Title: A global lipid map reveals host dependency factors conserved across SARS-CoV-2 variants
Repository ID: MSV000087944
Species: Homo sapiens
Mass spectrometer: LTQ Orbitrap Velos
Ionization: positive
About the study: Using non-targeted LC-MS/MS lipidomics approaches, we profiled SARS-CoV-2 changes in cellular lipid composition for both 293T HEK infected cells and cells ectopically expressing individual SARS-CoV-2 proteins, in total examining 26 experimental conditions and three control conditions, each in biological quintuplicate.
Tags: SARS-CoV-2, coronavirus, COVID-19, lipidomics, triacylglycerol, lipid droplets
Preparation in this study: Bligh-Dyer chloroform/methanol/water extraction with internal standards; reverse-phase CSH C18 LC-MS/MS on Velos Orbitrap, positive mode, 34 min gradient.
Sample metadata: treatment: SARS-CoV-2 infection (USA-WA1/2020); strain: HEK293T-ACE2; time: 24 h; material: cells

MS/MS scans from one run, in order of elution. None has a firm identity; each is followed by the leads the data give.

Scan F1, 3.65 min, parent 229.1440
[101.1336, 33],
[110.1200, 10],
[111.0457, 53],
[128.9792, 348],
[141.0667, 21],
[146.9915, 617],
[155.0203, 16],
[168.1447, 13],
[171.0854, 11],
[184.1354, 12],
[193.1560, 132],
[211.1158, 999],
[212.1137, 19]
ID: Ion formula C12H21O4+; adduct and structure open. A better scan would help confirm this. Much of the strong signal is not assigned to this ion.

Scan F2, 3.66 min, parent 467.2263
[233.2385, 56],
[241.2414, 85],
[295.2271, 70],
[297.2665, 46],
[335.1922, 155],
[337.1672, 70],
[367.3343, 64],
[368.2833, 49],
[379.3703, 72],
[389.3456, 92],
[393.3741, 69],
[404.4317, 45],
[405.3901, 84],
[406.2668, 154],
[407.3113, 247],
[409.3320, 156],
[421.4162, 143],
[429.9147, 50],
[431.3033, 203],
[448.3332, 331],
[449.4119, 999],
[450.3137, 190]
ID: Tentative composition C22H36NaO9+. This ion alone may not settle the call. Much of the strong signal is not assigned to this ion.

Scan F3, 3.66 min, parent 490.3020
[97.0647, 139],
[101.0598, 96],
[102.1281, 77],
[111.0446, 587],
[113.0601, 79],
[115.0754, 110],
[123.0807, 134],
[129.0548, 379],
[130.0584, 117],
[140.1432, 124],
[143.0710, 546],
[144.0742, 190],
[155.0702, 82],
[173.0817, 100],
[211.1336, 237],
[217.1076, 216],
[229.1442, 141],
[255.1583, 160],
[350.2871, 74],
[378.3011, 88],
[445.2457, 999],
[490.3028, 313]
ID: Formula candidates: C24H44NO9+ (score 0.60, explains 79%). If C24H44NO9+: assigned ions: 445.2457 C22H37O9+, 143.0710 C7H11O3+, 129.0548 C6H9O3+, 111.0446 C6H7O2+. Neutral losses: C2H7N to 445.2457.

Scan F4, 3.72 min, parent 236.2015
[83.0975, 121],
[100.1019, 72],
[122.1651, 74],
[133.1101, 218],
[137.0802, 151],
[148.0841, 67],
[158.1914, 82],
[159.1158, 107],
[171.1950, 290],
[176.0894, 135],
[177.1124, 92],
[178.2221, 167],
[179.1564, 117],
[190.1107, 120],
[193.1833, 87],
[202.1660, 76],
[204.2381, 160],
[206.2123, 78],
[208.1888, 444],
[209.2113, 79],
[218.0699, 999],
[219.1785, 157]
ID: Tentative composition C15H26NO+. Much of the strong signal is not assigned to this ion.

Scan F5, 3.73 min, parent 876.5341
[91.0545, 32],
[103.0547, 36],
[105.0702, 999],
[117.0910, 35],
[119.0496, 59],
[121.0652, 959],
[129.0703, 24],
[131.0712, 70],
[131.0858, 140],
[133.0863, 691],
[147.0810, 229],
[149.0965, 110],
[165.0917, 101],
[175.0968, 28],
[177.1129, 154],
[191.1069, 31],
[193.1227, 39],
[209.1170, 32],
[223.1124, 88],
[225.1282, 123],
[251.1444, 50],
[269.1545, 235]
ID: Fragments: 269.1545 C18H21O2+, 133.0863 C6H13O3+, 121.0652 C8H9O+, 105.0702 C8H9+. Likely formula C44H74O16 ([M+NH4]+, ion C44H78NO16+). Confidence 0.70.
Structure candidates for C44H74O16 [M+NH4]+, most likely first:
  OCCOCCOCCOCCOCCOCCOCCOCCOCCOCCOCCOCCOCCOCCOCCOc1ccc(CCc2ccccc2)cc1 (in silico) (0.06)
  CC(c1ccccc1)c1ccc(OCCOCCOCCOCCOCCOCCOCCOCCOCCOCCOCCOCCOCCOCCOCCO)cc1 (in silico) (0.04)
  none of these (0.90)

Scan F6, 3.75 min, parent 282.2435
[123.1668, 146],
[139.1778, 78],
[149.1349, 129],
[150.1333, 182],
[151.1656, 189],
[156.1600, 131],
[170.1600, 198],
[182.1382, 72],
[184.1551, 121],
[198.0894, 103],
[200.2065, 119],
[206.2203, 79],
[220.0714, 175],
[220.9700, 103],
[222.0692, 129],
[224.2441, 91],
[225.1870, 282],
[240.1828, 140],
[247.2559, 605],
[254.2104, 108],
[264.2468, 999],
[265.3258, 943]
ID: Tentative composition C17H32NO2+. Much of the strong signal is not assigned to this ion.

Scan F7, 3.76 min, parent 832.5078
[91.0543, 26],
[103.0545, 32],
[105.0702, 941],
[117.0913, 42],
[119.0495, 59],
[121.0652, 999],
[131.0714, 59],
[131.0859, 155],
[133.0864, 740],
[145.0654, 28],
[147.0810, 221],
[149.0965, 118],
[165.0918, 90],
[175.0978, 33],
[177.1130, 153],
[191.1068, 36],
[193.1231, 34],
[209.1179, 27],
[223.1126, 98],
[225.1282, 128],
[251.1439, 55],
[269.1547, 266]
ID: Fragment formulas: 269.1547 C18H21O2+, 147.0810 C10H11O+, 133.0864 C6H13O3+, 131.0859 C10H11+, 121.0652 C8H9O+, 105.0702 C8H9+. Likely formula C42H70O15 ([M+NH4]+, ion C42H74NO15+). Confidence 0.86.
Structure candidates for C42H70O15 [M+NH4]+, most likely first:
  OCCOCCOCCOCCOCCOCCOCCOCCOCCOCCOCCOCCOCCOCCOc1ccc(CCc2ccccc2)cc1 (in silico) (0.13)
  CC(c1ccccc1)c1ccc(OCCOCCOCCOCCOCCOCCOCCOCCOCCOCCOCCOCCOCCOCCO)cc1 (in silico) (0.04)
  none of these (0.83)

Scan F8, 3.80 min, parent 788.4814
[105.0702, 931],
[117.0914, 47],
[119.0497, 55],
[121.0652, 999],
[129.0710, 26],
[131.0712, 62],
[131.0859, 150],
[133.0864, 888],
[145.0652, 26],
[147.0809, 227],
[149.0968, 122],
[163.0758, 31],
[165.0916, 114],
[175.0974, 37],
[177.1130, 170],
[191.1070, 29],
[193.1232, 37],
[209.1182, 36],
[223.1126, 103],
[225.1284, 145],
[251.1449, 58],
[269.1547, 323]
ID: Likely formula C40H66O14 ([M+NH4]+, ion C40H70NO14+). Confidence 0.77.
